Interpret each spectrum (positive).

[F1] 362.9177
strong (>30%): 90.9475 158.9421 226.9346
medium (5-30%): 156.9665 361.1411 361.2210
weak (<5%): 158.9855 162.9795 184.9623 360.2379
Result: Likely inorganic or metal-containing ion. Estimated probability 0.80. It comes off at 695 s.

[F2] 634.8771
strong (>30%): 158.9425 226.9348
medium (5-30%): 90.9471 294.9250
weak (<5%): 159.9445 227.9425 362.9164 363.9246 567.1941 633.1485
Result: Likely inorganic or metal-containing ion. Estimated probability 0.80. It comes off at 661 s.

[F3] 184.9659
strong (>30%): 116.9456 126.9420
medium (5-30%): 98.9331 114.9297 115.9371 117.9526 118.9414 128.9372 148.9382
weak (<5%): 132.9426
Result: Likely inorganic or metal-containing ion. Estimated probability 0.80. It comes off at 739 s.

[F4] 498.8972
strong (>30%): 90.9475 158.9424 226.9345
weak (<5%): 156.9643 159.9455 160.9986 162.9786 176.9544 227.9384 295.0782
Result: Likely inorganic or metal-containing ion. Estimated probability 0.80. It comes off at 673 s.

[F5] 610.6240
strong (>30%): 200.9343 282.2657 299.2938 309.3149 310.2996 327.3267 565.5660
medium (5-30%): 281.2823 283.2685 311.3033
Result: Neutral losses: C2H7N to 565.5660. Tentative formulas, best first: C38H80N3O2+ 0.18. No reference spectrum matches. It comes off at 680 s.

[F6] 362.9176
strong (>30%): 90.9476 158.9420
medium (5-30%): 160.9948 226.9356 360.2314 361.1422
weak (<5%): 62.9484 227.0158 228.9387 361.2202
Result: Likely inorganic or metal-containing ion. Estimated probability 0.80. It comes off at 662 s.

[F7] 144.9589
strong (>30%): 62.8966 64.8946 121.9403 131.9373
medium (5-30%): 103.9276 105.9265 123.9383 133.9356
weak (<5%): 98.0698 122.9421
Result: Likely inorganic or metal-containing ion. Estimated probability 0.80. It comes off at 732 s.

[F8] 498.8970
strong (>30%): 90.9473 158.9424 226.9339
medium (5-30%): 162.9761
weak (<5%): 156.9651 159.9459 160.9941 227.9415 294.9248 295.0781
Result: Likely inorganic or metal-containing ion. Estimated probability 0.80. It comes off at 707 s.

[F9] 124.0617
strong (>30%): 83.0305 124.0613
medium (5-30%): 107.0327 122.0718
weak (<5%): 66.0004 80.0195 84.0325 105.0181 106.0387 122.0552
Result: Best ion formula, uncertain: C4H6N5+. May be an in-source fragment. It comes off at 733 s.

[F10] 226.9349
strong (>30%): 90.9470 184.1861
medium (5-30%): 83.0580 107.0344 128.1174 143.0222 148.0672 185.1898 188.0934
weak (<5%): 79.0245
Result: Likely inorganic or metal-containing ion. This scan alone may not settle the call. Estimated probability 0.74. It comes off at 732 s.

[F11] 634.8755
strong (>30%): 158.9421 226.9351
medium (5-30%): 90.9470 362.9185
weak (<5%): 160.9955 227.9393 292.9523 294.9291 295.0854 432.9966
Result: Likely inorganic or metal-containing ion. Estimated probability 0.80. It comes off at 700 s.

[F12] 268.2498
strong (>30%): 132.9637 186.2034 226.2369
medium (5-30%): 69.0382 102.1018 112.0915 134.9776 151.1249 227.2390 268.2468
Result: Neutral losses: C2H2O to 226.2369. Formula: undetermined. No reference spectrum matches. It comes off at 705 s.

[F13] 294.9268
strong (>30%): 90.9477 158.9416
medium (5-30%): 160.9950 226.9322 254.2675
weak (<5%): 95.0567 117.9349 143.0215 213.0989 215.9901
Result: Likely inorganic or metal-containing ion. Estimated probability 0.80. It comes off at 699 s.

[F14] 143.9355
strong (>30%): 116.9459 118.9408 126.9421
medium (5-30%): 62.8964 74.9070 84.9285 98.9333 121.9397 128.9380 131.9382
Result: Likely inorganic or metal-containing ion. Estimated probability 0.80. It comes off at 738 s.

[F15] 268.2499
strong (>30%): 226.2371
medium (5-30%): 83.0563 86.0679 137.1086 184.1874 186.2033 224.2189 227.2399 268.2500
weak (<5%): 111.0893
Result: Neutral losses: C2H2O to 226.2371. Formula: undetermined. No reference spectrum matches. It comes off at 736 s.

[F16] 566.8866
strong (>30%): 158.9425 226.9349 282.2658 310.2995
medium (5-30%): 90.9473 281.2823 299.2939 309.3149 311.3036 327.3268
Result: Likely inorganic or metal-containing ion. This scan alone may not settle the call. Estimated probability 0.78. It comes off at 680 s.

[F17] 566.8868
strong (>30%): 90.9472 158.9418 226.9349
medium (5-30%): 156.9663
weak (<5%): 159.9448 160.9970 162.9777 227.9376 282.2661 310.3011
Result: Likely inorganic or metal-containing ion. Estimated probability 0.80. It comes off at 711 s.

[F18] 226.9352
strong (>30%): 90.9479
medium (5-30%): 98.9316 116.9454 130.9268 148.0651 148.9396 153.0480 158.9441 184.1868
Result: Likely inorganic or metal-containing ion. Estimated probability 0.80. It comes off at 694 s.

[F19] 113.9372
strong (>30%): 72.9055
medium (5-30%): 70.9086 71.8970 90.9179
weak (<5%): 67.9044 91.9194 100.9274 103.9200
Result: Likely inorganic or metal-containing ion. This scan alone may not settle the call. Estimated probability 0.62. It comes off at 752 s.

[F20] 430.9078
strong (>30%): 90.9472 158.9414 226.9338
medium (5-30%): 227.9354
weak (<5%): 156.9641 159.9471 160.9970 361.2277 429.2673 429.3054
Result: Likely inorganic or metal-containing ion. Estimated probability 0.80. It comes off at 688 s.

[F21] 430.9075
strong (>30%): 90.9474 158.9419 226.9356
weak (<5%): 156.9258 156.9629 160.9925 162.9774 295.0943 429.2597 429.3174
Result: Likely inorganic or metal-containing ion. Estimated probability 0.80. It comes off at 722 s.

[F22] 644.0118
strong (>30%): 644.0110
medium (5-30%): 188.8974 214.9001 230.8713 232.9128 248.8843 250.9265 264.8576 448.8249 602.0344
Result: Likely inorganic or metal-containing ion. This scan alone may not settle the call. Estimated probability 0.78. It comes off at 745 s.

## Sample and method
Organism or sample type: Cyanobacteria
MS platform: maXis
Preparation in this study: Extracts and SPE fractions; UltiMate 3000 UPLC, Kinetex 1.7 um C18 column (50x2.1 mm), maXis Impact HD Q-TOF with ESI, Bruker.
Method: C18 reversed phase, ESI, maXis Q-TOF
Study: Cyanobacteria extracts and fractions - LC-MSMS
Tags: Cyanobacteria
